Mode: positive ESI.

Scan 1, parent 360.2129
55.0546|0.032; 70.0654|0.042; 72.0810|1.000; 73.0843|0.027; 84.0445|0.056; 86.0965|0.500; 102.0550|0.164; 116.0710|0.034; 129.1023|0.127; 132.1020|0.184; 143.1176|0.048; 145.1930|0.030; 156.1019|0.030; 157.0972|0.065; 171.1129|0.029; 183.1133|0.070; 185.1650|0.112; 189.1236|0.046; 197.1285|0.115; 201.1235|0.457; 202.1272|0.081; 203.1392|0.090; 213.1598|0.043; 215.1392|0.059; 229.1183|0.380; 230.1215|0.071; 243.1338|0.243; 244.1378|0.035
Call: C16H30N3O6+; most likely C16H29N3O6 as [M+H]+. No structure assigned. Retention time: 140 s.
Structure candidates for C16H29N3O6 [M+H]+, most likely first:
  Val-Glu-Ile, CCC(C)C(NC(=O)C(CCC(=O)O)NC(=O)C(N)C(C)C)C(=O)O: 7%
  Glu-Val-Ile, CCC(C)C(NC(=O)C(NC(=O)C(N)CCC(=O)O)C(C)C)C(=O)O: 3%
  none of these: 90%

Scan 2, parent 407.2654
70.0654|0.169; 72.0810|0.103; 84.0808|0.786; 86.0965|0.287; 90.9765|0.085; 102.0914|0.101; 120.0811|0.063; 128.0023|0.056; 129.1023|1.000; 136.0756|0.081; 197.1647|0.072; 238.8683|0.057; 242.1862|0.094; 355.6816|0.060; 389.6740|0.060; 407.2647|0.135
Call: Tentatively Ile-Lys-Phe, CCC(C)C(N)C(=O)NC(CCCCN)C(=O)NC(Cc1ccccc1)C(=O)O or a related isomer (C21H34N4O4, [M+H]+). Class: Polypeptides. Retention time: 144 s.
Structure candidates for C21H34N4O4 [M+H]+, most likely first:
  Ile-Lys-Phe, CCC(C)C(N)C(=O)NC(CCCCN)C(=O)NC(Cc1ccccc1)C(=O)O: 58%
  none of these: 42%

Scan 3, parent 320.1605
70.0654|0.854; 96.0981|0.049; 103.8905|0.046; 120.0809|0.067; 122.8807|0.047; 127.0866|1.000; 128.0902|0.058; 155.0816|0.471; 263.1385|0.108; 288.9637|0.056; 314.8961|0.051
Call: Likely Gly-Pro-Phe, NCC(=O)N1CCCC1C(=O)NC(Cc1ccccc1)C(=O)O or a close isomer (C16H21N3O4, [M+H]+). Class: Polypeptides. Retention time: 136 s.
Structure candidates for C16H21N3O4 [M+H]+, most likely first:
  Gly-Pro-Phe, NCC(=O)N1CCCC1C(=O)NC(Cc1ccccc1)C(=O)O: 78%
  none of these: 22%

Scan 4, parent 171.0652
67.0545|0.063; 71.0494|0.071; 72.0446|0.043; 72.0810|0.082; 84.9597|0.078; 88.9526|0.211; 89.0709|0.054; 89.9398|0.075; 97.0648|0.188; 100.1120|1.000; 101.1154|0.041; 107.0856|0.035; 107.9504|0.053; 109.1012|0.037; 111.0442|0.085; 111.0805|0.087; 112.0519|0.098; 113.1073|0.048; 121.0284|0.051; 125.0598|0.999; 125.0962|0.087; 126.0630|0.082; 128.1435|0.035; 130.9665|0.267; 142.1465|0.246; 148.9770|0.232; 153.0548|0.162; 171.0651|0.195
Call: Mass differences fit H2O to 153.0548, CH2O2 to 125.0598, C2H2O3 to 97.0648. The ion is C8H11O4+. Some main peaks are unassigned, so the spectrum may be mixed. Retention time: 146 s.

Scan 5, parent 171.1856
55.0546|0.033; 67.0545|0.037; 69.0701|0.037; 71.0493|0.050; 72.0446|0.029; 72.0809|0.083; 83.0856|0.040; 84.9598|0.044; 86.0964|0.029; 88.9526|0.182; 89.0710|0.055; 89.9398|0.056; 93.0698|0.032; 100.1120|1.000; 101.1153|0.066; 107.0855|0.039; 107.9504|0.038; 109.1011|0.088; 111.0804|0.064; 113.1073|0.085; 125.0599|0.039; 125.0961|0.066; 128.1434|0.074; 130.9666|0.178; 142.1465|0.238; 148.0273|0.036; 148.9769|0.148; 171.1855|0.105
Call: C10H23N2+; most likely C10H22N2 as [M+H]+. No structure assigned. Retention time: 151 s.

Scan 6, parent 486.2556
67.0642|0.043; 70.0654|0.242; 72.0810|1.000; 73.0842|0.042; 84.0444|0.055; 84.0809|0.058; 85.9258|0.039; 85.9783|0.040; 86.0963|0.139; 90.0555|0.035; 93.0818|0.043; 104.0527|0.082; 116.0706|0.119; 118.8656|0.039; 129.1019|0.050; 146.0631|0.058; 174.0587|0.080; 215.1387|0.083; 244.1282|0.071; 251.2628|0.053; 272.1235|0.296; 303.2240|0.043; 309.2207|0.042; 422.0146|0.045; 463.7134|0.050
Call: Tentative composition C21H36N5O8+. Retention time: 134 s.
Structure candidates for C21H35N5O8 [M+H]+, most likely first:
  CC(C)C(NC(=O)C(CC(=O)O)NC(=O)CN)C(=O)NC(C(=O)N1CCCC1C(=O)O)C(C)C (in silico): 11%
  none of these: 89%

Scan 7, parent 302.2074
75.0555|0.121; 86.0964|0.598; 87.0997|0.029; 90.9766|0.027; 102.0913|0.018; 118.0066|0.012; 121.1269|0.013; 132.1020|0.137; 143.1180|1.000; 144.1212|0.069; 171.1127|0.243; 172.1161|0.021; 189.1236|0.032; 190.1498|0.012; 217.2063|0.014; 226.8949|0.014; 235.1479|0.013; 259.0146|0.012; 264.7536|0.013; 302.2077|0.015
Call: Tentatively Gly-Leu-Ile, CCC(C)C(NC(=O)C(CC(C)C)NC(=O)CN)C(=O)O or a related isomer (C14H27N3O4, [M+H]+). Retention time: 153 s.
Structure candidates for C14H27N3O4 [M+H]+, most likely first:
  Gly-Ile-Ile, CCC(C)C(NC(=O)C(NC(=O)CN)C(C)CC)C(=O)O: 17%
  Gly-Leu-Ile, CCC(C)C(NC(=O)C(CC(C)C)NC(=O)CN)C(=O)O: 5%
  Gly-Ile-Leu, CCC(C)C(NC(=O)CN)C(=O)NC(CC(C)C)C(=O)O: 4%
  none of these: 74%

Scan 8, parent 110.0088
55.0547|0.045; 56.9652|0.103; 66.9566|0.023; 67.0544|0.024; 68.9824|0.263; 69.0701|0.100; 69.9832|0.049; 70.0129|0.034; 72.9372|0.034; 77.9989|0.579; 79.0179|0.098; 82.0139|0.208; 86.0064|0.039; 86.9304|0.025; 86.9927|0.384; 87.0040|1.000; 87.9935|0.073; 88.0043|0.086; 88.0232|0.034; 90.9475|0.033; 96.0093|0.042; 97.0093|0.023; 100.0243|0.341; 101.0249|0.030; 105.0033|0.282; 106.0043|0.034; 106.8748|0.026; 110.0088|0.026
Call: Probably not a sample metabolite as such: magnesium adduct ion, MgC3H4NO2+. Retention time: 132 s.

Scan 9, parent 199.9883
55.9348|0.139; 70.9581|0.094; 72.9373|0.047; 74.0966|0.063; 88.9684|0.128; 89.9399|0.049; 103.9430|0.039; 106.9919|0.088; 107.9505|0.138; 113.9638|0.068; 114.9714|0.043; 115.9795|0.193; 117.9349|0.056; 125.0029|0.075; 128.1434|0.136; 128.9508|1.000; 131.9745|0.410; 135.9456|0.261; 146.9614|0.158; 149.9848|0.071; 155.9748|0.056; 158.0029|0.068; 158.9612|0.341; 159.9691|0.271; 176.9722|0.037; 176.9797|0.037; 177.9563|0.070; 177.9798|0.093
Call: Likely inorganic or metal-containing ion. Retention time: 129 s.

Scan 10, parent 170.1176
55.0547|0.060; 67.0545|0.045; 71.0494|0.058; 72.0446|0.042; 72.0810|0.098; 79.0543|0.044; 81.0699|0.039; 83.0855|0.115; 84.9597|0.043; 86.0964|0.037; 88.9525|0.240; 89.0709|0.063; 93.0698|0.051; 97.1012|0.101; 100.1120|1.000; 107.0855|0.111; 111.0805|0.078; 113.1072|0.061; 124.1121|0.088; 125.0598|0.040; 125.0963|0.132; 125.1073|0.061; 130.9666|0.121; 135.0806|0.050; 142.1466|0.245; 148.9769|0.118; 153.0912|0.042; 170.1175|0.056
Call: Mass differences fit CH3NO to 125.0963. C9H16NO2+; most likely C9H15NO2 as [M+H]+. No structure assigned. Retention time: 151 s.

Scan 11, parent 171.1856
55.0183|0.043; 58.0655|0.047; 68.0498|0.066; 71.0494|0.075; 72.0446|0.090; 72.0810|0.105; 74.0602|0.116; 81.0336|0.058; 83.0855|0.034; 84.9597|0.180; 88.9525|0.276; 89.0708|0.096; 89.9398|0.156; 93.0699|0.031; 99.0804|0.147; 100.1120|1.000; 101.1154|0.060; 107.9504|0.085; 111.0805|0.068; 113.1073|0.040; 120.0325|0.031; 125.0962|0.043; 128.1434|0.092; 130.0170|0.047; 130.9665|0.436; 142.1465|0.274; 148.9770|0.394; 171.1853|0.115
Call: C10H23N2+; most likely C10H22N2 as [M+H]+. No structure assigned. Some main peaks are unassigned, so the spectrum may be mixed. Retention time: 130 s.

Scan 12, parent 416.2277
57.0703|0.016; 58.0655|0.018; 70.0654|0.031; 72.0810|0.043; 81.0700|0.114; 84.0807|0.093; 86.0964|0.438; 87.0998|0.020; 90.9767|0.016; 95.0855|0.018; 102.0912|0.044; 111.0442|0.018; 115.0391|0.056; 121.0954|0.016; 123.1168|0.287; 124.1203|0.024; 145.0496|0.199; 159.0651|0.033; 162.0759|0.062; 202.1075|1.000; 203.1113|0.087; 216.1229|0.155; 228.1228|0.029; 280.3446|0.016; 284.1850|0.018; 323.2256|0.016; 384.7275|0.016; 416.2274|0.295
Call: C20H34NO8+; most likely C20H33NO8 as [M+H]+. No structure assigned. A better scan would help confirm this. Retention time: 153 s.

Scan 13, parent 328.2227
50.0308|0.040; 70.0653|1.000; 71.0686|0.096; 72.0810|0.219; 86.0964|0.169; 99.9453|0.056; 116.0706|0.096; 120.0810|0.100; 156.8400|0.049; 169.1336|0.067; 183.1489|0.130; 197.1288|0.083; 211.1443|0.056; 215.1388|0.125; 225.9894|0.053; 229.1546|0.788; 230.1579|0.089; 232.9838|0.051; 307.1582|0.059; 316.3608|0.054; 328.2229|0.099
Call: Tentatively Diprotin B, CC(C)CC(NC(=O)C1CCCN1C(=O)C(N)C(C)C)C(=O)O or a related isomer (C16H29N3O4, [M+H]+). Class: Carboxylic acids and derivatives. Retention time: 133 s.
Structure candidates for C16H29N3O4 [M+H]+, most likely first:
  Diprotin B, CC(C)CC(NC(=O)C1CCCN1C(=O)C(N)C(C)C)C(=O)O: 30%
  CCC(C)C(NC(=O)C1CCCN1C(=O)C(N)C(C)C)C(=O)O: 11%
  none of these: 59%

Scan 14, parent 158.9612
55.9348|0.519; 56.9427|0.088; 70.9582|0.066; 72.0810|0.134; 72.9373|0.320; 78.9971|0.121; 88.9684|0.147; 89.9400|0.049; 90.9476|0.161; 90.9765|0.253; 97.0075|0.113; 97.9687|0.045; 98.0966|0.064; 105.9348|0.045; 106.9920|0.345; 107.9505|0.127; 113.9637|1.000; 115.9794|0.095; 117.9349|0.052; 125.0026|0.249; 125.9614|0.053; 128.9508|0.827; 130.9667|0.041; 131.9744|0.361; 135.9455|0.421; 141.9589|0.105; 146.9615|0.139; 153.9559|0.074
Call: Likely inorganic or metal-containing ion. Retention time: 150 s.

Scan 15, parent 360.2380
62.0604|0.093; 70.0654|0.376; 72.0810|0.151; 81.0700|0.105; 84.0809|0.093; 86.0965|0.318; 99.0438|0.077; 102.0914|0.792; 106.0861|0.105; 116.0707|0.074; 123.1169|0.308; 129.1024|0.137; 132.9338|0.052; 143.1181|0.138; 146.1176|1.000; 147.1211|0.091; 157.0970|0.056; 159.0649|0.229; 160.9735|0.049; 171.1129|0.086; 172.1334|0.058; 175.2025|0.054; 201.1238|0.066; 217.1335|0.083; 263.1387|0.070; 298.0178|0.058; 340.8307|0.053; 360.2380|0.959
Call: C18H34NO6+; most likely C18H33NO6 as [M+H]+. No structure assigned. A better scan would help confirm this. Retention time: 144 s.

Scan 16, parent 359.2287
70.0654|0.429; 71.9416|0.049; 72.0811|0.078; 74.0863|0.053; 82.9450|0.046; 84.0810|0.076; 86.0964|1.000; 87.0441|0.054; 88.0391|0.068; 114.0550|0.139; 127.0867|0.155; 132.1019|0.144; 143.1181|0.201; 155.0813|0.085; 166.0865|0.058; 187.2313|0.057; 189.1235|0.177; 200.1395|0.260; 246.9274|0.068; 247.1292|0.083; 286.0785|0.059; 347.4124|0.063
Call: Tentative composition C16H31N4O5+. Retention time: 146 s.

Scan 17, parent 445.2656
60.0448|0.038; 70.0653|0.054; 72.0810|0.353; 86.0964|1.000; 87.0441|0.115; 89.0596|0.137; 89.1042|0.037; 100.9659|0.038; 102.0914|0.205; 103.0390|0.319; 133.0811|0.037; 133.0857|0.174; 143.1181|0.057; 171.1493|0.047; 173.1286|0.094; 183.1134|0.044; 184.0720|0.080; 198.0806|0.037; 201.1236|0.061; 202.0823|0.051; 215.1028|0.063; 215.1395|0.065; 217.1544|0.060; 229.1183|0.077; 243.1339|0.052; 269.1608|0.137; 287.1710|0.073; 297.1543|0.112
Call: Tentative composition C20H37N4O7+. Retention time: 152 s.

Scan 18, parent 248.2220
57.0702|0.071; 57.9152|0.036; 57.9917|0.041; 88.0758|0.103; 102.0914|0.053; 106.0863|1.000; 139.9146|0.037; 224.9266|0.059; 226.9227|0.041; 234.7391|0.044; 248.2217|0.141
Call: C13H30NO3+; most likely C13H29NO3 as [M+H]+. No structure assigned. Class: Organonitrogen compounds. Retention time: 136 s.

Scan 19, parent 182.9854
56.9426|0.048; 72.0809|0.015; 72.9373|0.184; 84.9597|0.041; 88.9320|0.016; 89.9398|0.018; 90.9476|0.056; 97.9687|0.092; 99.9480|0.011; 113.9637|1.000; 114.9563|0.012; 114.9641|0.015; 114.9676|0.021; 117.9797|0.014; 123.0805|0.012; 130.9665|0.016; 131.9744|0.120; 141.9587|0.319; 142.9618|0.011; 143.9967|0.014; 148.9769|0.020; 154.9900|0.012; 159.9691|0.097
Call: Likely inorganic or metal-containing ion. Retention time: 133 s.

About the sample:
Organism or sample type: Mus sp.
MS platform: Q Exactive
Material: small intestine lumen contents
Study: Mice GI lumen contents
